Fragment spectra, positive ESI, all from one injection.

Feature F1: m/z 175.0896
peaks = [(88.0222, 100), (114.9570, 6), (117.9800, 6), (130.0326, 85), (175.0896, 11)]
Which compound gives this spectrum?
Mass differences fit C2H7N to 130.0326. C7H15N2OS+; most likely C7H14N2OS as [M+H]+. No structure assigned. RT 2.8 min. CE 30.
Candidates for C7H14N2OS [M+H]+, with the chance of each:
N,N-dimethylmorpholine-4-carbothioamide, CN(C)C(=S)N1CCOCC1 0.37
not listed 0.63

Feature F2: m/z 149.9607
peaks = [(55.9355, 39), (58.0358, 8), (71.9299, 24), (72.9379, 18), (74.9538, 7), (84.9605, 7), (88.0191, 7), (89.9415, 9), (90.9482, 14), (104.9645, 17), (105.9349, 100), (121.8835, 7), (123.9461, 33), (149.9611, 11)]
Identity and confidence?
Likely inorganic or metal-containing ion. RT 2.8 min. CE 30.

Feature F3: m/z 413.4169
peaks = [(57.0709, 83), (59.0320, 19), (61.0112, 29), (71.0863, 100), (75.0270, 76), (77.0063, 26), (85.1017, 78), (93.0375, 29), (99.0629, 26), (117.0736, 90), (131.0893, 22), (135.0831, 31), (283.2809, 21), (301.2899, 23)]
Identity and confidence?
By mass alone: 85.1017 C6H13+, 71.0863 C5H11+. RT 2.8 min. CE 30.

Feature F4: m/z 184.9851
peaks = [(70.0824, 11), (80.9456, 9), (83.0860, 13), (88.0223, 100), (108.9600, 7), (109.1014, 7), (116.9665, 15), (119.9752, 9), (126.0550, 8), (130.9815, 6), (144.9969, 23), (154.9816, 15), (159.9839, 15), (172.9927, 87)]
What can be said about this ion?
No confident match or formula. RT 2.8 min. CE 30.

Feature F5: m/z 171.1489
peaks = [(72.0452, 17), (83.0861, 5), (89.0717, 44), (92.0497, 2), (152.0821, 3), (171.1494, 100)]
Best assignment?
[M+H]+ of C9H18N2O; best candidate, uncertain: 3-Cyclohexyl-1,1-dimethylurea, CN(C)C(=O)NC1CCCCC1. RT 2.9 min. CE 30.
Candidates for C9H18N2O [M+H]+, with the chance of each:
3-Cyclohexyl-1,1-dimethylurea, CN(C)C(=O)NC1CCCCC1 0.65
not listed 0.35

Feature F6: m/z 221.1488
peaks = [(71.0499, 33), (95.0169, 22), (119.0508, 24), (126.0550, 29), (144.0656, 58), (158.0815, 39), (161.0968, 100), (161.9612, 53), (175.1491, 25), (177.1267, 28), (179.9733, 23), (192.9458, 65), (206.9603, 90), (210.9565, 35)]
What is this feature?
The ion is C9H21N2O4+. Another ion of the same compound would help confirm this. Much of the strong signal is not assigned to this ion. RT 2.9 min. CE 30.

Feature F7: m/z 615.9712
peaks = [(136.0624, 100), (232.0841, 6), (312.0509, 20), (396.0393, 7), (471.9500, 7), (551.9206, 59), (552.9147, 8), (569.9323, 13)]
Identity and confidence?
Mass differences fit C2H6O to 569.9323. By mass alone: 136.0624 C5H6N5+. Commonly read as 136.0624 (protonated adenine), though other structures fit. RT 2.9 min. CE 30.

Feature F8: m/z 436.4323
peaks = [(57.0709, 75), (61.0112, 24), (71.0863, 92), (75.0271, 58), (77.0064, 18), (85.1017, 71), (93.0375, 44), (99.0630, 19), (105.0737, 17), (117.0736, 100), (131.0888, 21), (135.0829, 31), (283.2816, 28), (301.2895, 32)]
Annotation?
By mass alone: 85.1017 C6H13+. RT 2.9 min. CE 30.

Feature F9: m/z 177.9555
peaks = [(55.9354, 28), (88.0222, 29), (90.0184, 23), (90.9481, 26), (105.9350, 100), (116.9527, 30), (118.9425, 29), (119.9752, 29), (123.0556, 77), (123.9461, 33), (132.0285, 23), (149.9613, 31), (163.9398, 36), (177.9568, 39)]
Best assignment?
Likely inorganic or metal-containing ion. RT 2.9 min. CE 30.

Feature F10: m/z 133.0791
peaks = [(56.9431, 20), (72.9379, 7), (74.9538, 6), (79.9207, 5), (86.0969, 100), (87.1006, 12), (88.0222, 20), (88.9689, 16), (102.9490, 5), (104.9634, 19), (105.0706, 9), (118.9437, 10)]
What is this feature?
Mass differences fit C2H7N to 88.0222. C5H13N2S+; most likely C5H12N2S as [M+H]+. No structure assigned. A better scan would help confirm this. RT 2.9 min. CE 30.
Candidates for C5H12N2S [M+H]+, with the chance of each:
Tetramethylthiourea, CN(C)C(=S)N(C)C 0.18
not listed 0.82

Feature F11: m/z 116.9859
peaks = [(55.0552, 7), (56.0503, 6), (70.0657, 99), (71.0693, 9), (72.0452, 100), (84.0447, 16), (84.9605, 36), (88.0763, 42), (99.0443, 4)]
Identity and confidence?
Mass differences fit CH4O to 84.9605. RT 2.9 min. CE 30.

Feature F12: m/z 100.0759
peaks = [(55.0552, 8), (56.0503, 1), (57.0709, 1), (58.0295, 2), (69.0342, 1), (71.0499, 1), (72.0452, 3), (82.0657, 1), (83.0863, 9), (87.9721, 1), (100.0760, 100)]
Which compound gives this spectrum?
Mass differences fit H2O to 82.0657, C2H4 to 72.0452, C3H6 to 58.0295, CH3NO to 55.0552. By mass alone: 82.0657 C5H8N+. RT 2.9 min. CE 30.

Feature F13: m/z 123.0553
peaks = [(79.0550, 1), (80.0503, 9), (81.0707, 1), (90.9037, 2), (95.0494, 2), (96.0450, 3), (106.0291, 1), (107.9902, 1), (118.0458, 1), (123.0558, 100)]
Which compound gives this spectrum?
Mass differences fit NH3 to 106.0291, HCN to 96.0450, HNCO to 80.0503. [M+H]+ of C6H6N2O; probably Nicotinamide, NC(=O)c1cccnc1 or a near isomer. Class: Pyridines and derivatives. RT 2.9 min. CE 30.
Candidates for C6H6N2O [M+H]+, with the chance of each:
Nicotinamide, NC(=O)c1cccnc1 0.44
Isonicotinamide, NC(=O)c1ccncc1 0.05
not listed 0.51

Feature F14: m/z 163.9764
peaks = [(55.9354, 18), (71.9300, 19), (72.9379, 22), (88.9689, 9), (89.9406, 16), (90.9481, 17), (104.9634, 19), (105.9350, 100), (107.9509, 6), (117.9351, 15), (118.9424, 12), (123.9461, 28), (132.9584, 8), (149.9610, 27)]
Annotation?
Likely inorganic or metal-containing ion. RT 2.9 min. CE 30.

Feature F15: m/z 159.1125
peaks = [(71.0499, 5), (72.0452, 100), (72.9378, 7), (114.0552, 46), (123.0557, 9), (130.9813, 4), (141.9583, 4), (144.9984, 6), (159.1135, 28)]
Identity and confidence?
Mass differences fit C2H7N to 114.0552. [M+H]+ of C7H14N2O2; a weak lead is N,N-dimethylmorpholine-4-carboxamide, CN(C)C(=O)N1CCOCC1 or something close to it. RT 2.9 min. CE 30.
Candidates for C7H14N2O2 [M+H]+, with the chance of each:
N,N-dimethylmorpholine-4-carboxamide, CN(C)C(=O)N1CCOCC1 0.40
not listed 0.60

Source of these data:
Source: Homo sapiens
Acquired on: Agilent 6545 QTOF
Strain: MDA-MB-231
Genotype: control (empty vector)
Extract: 80% methanol
Material: breast cancer cells
Sample: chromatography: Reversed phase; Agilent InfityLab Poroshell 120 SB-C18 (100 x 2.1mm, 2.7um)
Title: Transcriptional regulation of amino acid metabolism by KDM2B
